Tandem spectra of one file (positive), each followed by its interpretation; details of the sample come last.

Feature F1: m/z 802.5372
strong (>30%): 184.0734
medium (5-30%): 124.9997 86.0963 [C5H12N+]
Result: Ion formula probably C44H78NNaO8P+. Class: Glycerophospholipids. RT 22.0 min.

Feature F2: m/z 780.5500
strong (>30%): 185.0770 184.0735
medium (5-30%): 186.0782 125.0000 104.1071 [C5H14NO+] 86.0963 [C5H12N+]
Result: Ion formula probably C42H80NNaO8P+. Another ion of the same compound would help confirm this. RT 22.3 min.

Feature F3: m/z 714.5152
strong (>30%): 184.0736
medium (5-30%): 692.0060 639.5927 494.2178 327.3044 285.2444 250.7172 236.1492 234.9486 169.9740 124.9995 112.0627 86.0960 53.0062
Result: By mass alone: 86.0960 C5H12N+. RT 22.2 min.

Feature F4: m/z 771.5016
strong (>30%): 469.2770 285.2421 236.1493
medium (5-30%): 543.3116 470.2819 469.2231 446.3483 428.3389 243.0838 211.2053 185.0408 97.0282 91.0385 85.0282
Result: By mass alone: 97.0282 C5H5O2+, 91.0385 C3H7O3+, 85.0282 C4H5O2+. RT 22.5 min.

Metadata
Source given for the study: environmental samples
MS platform: Q Exactive
Preparation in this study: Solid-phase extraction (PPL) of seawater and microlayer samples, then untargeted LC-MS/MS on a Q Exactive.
Material: total organic matter
Extract: solid-phase extraction (PPL)
Setting: seaspray mesocosm
Data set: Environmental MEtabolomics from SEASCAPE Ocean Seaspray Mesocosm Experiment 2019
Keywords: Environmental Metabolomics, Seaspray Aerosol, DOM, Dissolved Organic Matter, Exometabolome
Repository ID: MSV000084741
